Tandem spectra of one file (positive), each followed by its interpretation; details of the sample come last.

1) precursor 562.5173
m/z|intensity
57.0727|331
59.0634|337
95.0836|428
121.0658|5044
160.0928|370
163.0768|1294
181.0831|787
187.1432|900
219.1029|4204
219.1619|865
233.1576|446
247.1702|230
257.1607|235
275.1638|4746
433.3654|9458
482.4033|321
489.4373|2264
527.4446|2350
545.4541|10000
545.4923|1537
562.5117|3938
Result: Neutral losses: NH3 to 545.4923. Low-mass fragments fit 121.0658 C8H9O+. Formula: undetermined. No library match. RT = 9.0 min

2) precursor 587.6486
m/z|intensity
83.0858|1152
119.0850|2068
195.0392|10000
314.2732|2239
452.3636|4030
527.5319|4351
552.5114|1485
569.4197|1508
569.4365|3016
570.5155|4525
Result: Low-mass fragments fit 119.0850 C9H11+, 83.0858 C6H11+. Formula: undetermined. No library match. RT = 8.3 min

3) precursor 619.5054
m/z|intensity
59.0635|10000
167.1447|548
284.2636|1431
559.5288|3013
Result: Tentative composition C37H67N2O5+. Another ion of the same compound would help confirm this. RT = 7.5 min

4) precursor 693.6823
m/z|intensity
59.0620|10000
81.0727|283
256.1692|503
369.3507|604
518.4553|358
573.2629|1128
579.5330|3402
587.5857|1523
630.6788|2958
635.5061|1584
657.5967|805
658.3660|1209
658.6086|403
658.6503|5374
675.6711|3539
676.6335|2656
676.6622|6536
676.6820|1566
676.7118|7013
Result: Neutral losses: H2O to 675.6711, H2O + NH3 to 658.6503. Formula: undetermined. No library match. RT = 9.0 min

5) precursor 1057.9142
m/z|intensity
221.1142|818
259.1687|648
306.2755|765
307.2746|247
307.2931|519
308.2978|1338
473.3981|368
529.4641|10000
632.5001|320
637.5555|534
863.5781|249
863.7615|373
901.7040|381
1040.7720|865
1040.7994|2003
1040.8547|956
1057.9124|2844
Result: Tentative composition C70H121O6+. Another ion of the same compound would help confirm this. RT = 8.5 min

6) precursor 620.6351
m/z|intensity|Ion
525.2192|634|
537.2506|508|
540.4337|223|
562.5792|221|
585.5963|698|C41H77O+ loss of H2O + NH3
601.6516|236|
602.6248|258|
603.4222|376|
603.6055|10000|C41H79O2+ loss of NH3
Result: Tentative composition C41H82NO2+. RT = 9.1 min

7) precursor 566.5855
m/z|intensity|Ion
71.0872|300|
85.1034|246|
153.1674|441|
157.1208|558|
167.1436|460|C11H19O+
195.0314|373|
195.0422|373|
196.0396|872|
219.2128|395|
223.2104|532|
241.2132|415|
264.2697|558|C18H34N+
269.2471|584|C17H33O2+
311.2928|471|
329.0094|646|
330.0104|647|
339.3168|984|
371.0556|2057|
372.0480|343|
372.0589|2256|
381.3697|348|
395.3918|266|
531.5222|821|
549.5362|3279|
549.5640|10000|C37H73O2+ loss of NH3
566.5886|7417|precursor
Result: Tentative composition C37H76NO2+. RT = 8.5 min

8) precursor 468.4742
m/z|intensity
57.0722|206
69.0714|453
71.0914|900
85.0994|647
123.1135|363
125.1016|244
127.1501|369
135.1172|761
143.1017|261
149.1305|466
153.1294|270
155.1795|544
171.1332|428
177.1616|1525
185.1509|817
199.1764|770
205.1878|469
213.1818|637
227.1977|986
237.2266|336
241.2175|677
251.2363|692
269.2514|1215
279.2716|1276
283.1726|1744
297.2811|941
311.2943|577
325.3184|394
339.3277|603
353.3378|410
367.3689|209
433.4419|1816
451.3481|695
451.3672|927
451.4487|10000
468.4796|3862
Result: Neutral losses: NH3 to 451.4487. Low-mass fragments fit 155.1795 C11H23+, 135.1172 C10H15+. Formula: undetermined. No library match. RT = 7.0 min

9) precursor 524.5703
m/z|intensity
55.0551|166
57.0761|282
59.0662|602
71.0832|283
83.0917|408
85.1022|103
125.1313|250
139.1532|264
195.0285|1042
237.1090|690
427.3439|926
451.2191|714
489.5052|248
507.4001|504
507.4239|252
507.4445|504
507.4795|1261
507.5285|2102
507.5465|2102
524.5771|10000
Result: Neutral losses: NH3 to 507.5465. Low-mass fragments fit 55.0551 C4H7+. Formula: undetermined. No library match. RT = 9.0 min

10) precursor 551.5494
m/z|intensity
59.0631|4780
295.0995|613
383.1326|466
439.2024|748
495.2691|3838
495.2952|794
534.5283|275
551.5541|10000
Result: Tentative composition C35H71N2O2+. Another ion of the same compound would help confirm this. RT = 7.6 min

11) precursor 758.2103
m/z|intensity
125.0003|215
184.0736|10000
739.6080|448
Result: Ranked ion formulas (unconfirmed): C25H45NO23P+ (score 0.08, explains 72%). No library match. RT = 6.7 min

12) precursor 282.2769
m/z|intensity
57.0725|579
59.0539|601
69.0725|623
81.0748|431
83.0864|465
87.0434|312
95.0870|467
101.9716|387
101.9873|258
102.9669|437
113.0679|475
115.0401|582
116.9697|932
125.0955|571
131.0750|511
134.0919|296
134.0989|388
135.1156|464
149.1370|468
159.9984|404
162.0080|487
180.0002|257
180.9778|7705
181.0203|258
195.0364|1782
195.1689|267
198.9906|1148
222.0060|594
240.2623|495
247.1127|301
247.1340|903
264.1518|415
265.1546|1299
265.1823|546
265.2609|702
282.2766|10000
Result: Formula: undetermined. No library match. RT = 8.6 min

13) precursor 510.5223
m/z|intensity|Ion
57.0712|605|
71.0852|711|C5H11+
85.1012|306|
111.1123|476|
113.1352|449|
123.1175|602|C9H15+
125.0981|337|
125.1348|270|
129.0913|411|C7H13O2+
149.1391|515|
171.1428|709|
181.1598|811|C12H21O+
185.1528|697|C11H21O2+
197.2232|381|
199.1626|340|
213.1821|440|
227.2033|726|
241.2120|421|
241.2211|468|
251.2298|423|
269.2444|1879|
283.2657|1420|
297.2863|831|
311.2902|903|
325.3079|815|
325.3214|978|
367.3591|1385|C24H47O2+
381.3815|588|
423.4245|372|
437.4351|567|C29H57O2+ loss of C4H11N
447.4223|1019|
475.4372|526|
475.4879|1840|C33H63O+ loss of H2O + NH3
493.4549|669|
493.4968|10000|C33H65O2+ loss of NH3
510.5251|5923|precursor
Result: Tentative composition C33H68NO2+. RT = 7.6 min.
Structure candidates for C33H64O2 [M+NH4]+, most likely first: Tritriacontane-16,18-dione, CCCCCCCCCCCCCCCC(=O)CC(=O)CCCCCCCCCCCCCCC: 0.08; pentadecyl (Z)-octadec-9-enoate, CCCCCCCCC=CCCCCCCCC(=O)OCCCCCCCCCCCCCCC: 0.04; other: 0.88

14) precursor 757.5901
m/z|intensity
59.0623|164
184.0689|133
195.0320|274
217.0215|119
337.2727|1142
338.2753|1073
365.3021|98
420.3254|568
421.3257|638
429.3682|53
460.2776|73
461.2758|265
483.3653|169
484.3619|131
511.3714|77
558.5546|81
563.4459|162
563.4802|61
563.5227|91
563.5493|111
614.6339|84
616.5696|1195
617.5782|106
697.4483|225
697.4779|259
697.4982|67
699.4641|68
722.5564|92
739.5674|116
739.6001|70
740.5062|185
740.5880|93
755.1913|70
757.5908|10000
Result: Tentative composition C43H83NO7P+. What was isolated is the M+1 isotope of that ion. RT = 7.9 min

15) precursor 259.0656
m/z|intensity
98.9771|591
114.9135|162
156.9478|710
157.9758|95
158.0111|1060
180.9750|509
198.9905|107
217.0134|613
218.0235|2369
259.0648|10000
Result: Likely iron adduct ion: FeC13H17NO+. RT = 9.0 min

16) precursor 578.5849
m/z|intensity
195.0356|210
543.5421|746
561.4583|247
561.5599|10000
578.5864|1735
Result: Neutral losses: NH3 to 561.5599. Ranked ion formulas (unconfirmed): C38H76NO2+ (score 0.92, explains 59%). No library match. RT = 8.6 min

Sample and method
Source: Mus musculus
Health: control
Method: positive ion mode
Material: Plasma
Genotype: db/m control
Study: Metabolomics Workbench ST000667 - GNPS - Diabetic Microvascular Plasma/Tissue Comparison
Tags: Metabolomics Workbench, ST000667, MS analysis
MassIVE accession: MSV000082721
